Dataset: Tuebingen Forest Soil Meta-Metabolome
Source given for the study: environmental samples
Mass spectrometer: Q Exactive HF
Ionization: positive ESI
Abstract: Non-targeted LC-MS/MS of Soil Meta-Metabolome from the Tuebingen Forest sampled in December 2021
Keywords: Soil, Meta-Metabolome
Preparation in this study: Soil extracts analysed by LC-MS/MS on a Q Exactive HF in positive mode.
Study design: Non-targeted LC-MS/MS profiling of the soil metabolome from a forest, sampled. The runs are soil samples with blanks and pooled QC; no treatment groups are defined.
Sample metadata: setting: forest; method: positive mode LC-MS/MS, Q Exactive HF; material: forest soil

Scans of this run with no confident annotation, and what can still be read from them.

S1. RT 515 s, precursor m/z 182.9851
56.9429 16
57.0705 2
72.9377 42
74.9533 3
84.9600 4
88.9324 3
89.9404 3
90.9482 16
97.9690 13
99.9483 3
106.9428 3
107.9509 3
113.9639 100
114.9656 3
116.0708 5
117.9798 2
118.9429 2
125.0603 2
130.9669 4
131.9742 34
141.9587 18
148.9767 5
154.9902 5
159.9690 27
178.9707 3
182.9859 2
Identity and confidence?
Reads as inorganic or metal-containing ion. Estimated probability 0.80.

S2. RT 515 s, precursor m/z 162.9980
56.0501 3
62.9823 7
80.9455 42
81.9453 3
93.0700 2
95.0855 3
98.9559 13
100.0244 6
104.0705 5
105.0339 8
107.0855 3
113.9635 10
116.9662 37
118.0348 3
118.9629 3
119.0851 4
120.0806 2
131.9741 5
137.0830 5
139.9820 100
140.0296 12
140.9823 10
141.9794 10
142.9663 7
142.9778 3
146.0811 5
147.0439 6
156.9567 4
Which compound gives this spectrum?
Reads as inorganic or metal-containing ion. Estimated probability 0.80.

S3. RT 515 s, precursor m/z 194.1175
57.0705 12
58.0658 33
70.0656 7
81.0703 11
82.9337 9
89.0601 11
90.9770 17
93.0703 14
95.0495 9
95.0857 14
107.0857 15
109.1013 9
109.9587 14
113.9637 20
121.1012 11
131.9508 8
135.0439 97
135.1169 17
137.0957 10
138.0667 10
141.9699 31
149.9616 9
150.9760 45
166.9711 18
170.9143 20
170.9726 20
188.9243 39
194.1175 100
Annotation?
Likely formula C11H15NO2 ([M+H]+, ion C11H16NO2+). Estimated probability 0.80.
Possible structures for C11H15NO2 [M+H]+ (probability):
1,3-Benzodioxolylbutanamine, CCC(N)Cc1ccc2c(c1)OCO2: 0.13
CC(N)CCc1ccc2cc1OCO2: 0.05
CNC(C)Cc1cccc(C(=O)O)c1 (in silico): 0.03
none of these: 0.79
Fragment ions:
194.1175: C11H16NO2+ (precursor)
137.0957: C9H13O+ (loss of C2H3NO)
135.1169: C10H15+ (loss of CHNO2)
135.0439: C8H7O2+ (loss of C3H9N)
109.1013: C8H13+ (loss of C3H3NO2)
107.0857: C8H11+ (loss of C3H5NO2)
95.0857: C7H11+ (loss of C4H5NO2)
95.0495: C6H7O+ (loss of C5H9NO)
93.0703: C7H9+ (loss of C4H7NO2)
81.0703: C6H9+ (loss of C5H7NO2)
70.0656: C4H8N+ (loss of C7H8O2)
58.0658: C3H8N+ (loss of C8H8O2)
57.0705: C4H9+ (loss of C7H7NO2)

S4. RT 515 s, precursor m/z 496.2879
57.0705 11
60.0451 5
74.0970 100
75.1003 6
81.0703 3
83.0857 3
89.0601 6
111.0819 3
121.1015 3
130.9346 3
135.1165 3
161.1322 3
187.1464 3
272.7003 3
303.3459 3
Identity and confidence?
Ion formula probably C24H43NNaO8+. This ion alone may not settle the call. Estimated probability 0.64.
Fragment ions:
89.0601: C4H9O2+
74.0970: C4H12N+
60.0451: C2H6NO+
57.0705: C4H9+

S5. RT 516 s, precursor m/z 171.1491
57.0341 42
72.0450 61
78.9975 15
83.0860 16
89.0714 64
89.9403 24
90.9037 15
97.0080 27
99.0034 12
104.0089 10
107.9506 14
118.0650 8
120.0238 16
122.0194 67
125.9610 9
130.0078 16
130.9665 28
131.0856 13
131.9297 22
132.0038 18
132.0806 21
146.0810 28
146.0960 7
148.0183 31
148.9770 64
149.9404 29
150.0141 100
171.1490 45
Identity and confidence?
Composition C9H19N2O+; not identified further. A better scan would help confirm this. Much of the strong signal is not assigned to this ion.

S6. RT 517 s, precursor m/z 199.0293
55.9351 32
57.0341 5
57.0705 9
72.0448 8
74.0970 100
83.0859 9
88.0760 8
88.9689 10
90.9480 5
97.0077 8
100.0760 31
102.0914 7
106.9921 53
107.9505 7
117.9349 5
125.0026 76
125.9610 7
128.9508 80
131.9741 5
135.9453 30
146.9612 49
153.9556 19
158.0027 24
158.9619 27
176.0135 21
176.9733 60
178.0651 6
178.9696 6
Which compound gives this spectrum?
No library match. No formula scored well. By mass alone: 72.0448 C3H6NO+.

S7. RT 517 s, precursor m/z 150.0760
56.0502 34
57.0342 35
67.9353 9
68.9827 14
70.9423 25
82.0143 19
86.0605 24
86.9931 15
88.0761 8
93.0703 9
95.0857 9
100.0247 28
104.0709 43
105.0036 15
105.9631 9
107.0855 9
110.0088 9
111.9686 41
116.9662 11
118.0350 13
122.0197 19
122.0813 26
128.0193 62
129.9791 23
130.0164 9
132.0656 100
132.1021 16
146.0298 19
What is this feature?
Likely formula C5H11NO4 ([M+H]+, ion C5H12NO4+).

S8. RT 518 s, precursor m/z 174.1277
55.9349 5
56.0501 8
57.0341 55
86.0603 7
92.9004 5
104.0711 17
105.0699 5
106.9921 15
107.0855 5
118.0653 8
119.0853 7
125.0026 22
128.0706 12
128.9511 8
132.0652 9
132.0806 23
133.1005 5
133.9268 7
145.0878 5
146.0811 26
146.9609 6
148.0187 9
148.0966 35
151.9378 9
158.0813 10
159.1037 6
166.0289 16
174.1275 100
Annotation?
Ion formula probably C12H16N+. Much of the strong signal is not assigned to this ion.
